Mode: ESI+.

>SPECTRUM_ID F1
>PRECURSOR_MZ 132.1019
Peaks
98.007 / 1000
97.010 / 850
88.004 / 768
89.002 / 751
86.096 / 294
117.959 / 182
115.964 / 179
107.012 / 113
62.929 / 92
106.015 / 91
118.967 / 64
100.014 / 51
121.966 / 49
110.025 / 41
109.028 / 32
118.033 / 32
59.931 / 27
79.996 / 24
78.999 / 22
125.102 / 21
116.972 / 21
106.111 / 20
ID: Likely formula C6H13NO2 ([M+H]+, ion C6H14NO2+). Some main peaks are unassigned, so the spectrum may be mixed. tR 16.2 min.

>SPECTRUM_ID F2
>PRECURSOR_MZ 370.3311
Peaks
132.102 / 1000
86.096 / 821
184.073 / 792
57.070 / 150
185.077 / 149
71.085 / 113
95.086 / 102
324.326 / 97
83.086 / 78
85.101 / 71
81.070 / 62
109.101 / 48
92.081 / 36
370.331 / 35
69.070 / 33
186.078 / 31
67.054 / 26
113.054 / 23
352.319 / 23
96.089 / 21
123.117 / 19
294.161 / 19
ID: Low-mass fragments fit 132.102 C6H14NO2+, 95.086 C7H11+, 86.096 C5H12N+, 85.101 C6H13+, 83.086 C6H11+, 81.070 C6H9+, 71.085 C5H11+, 57.070 C4H9+. tR 16.3 min.

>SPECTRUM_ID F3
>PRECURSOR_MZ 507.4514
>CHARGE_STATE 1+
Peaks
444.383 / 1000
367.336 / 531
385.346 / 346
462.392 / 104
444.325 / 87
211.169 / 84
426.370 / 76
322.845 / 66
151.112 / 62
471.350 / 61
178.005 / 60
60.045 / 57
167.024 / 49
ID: Low-mass fragments fit 151.112 C10H15O+, 60.045 C2H6NO+. Formula candidates: C31H59N2O3+ (45% of fragment height). tR 16.5 min.

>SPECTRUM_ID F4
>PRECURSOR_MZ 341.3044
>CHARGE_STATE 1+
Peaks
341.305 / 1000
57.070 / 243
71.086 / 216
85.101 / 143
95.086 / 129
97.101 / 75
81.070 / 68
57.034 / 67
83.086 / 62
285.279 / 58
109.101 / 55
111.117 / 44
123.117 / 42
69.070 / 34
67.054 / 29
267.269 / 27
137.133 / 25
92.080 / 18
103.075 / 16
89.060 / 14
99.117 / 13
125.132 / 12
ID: Likely the lipid MG 18:0 (C21H42O4, [M+H-H2O]+). Estimated probability 0.81. tR 17.2 min.
Peaks:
  m/z 57.034 C3H5O+
  m/z 57.070 C4H9+
  m/z 67.054 C5H7+
  m/z 69.070 C5H9+
  m/z 71.086 C5H11+
  m/z 81.070 C6H9+
  m/z 83.086 C6H11+
  m/z 85.101 C6H13+
  m/z 95.086 C7H11+
  m/z 97.101 C7H13+
  m/z 99.117 C7H15+
  m/z 103.075 C5H11O2+
  m/z 109.101 C8H13+
  m/z 111.117 C8H15+
  m/z 123.117 C9H15+
  m/z 125.132 C9H17+
  m/z 137.133 C10H17+
  m/z 267.269 C18H35O+ (C3H6O2 lost)
  m/z 285.279 C18H37O2+ (C3H4O lost)
  m/z 341.305 precursor

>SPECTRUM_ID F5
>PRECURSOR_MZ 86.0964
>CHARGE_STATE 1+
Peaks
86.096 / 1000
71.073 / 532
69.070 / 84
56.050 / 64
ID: Best ion formula, uncertain: C5H12N+. May be an in-source fragment. Estimated probability 0.87. tR 17.2 min.
Peaks:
  m/z 56.050 C3H6N+ (C2H6 lost)
  m/z 69.070 C5H9+ (NH3 lost)
  m/z 86.096 precursor

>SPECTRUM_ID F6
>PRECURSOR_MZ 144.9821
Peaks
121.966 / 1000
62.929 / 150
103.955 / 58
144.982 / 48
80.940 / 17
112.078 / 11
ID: Likely inorganic or metal-containing ion. Estimated probability 0.80. tR 17.4 min.

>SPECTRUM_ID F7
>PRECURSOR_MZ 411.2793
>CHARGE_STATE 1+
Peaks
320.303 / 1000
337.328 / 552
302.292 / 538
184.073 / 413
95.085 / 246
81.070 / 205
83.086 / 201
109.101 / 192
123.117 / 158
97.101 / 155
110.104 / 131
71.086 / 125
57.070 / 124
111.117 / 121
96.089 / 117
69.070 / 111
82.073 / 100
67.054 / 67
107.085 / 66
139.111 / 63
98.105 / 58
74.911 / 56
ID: Low-mass fragments fit 123.117 C9H15+, 111.117 C8H15+, 109.101 C8H13+, 107.085 C8H11+, 97.101 C7H13+, 95.085 C7H11+, 83.086 C6H11+, 81.070 C6H9+, 71.086 C5H11+, 69.070 C5H9+, 67.054 C5H7+, 57.070 C4H9+. tR 17.4 min.

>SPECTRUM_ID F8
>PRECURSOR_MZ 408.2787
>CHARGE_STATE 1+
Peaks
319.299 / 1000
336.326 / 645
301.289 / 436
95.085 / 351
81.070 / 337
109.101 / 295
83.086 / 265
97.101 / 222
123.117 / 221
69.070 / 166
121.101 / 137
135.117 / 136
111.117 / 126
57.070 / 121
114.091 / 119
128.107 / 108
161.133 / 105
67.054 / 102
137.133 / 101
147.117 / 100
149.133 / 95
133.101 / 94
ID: Low-mass fragments fit 161.133 C12H17+, 149.133 C11H17+, 147.117 C11H15+, 137.133 C10H17+, 135.117 C10H15+, 133.101 C10H13+, 128.107 C7H14NO+, 123.117 C9H15+, 121.101 C9H13+, 114.091 C6H12NO+, 111.117 C8H15+, 109.101 C8H13+, 97.101 C7H13+, 95.085 C7H11+, 83.086 C6H11+, 81.070 C6H9+, 69.070 C5H9+, 67.054 C5H7+, 57.070 C4H9+. tR 17.5 min.

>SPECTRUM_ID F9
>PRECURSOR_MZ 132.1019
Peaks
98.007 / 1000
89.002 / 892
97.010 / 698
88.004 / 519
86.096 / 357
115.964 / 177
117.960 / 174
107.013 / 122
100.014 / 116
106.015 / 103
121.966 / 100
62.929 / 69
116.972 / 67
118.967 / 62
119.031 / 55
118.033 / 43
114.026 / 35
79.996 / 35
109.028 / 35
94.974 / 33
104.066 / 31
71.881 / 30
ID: Likely formula C6H13NO2 ([M+H]+, ion C6H14NO2+). Some main peaks are unassigned, so the spectrum may be mixed. tR 17.7 min.

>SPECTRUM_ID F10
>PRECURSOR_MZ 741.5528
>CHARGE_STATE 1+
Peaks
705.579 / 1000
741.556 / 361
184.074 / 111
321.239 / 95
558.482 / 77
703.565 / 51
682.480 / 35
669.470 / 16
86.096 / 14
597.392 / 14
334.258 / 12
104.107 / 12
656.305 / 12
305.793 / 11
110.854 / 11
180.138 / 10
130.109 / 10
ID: The ion is C39H79N2NaO7P+. A better scan would help confirm this. Some main peaks are unassigned, so the spectrum may be mixed. tR 17.9 min.

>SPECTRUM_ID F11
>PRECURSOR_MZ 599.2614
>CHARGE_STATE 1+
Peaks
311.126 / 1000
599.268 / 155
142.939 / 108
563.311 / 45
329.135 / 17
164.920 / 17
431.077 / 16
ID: Formula candidates: C30H48O6PS2+ (76% of fragment height). Top candidate: [M+H]+ of C30H47O6PS2. tR 18.0 min.

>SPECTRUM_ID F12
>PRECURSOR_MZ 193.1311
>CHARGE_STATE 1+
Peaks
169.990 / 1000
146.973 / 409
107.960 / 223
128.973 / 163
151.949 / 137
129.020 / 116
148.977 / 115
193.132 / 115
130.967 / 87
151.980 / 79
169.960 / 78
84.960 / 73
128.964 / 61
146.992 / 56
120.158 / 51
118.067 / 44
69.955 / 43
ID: Best ion formula, uncertain: C9H18N2NaO+. This ion alone may not settle the call. Some main peaks are unassigned, so the spectrum may be mixed. tR 18.0 min.

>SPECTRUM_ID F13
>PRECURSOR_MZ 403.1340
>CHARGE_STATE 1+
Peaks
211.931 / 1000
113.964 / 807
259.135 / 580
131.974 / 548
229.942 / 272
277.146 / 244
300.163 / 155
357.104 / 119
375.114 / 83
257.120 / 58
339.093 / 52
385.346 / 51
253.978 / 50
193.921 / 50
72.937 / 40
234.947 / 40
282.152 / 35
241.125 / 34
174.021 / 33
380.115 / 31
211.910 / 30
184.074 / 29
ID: Likely iron adduct ion: FeC16H31N2O4S+. Estimated probability 0.83. tR 18.1 min.

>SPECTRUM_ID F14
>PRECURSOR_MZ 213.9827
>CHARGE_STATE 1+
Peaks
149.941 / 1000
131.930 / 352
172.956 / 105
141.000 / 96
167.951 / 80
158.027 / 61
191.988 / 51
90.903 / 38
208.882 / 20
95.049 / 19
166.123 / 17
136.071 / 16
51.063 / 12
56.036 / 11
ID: Likely inorganic or metal-containing ion. Estimated probability 0.80. tR 18.1 min.

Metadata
Organism: Homo sapiens
This injection: method: LC-MS/MS positive, data-dependent MS2 setting IE0; material: vaginal fluid
Data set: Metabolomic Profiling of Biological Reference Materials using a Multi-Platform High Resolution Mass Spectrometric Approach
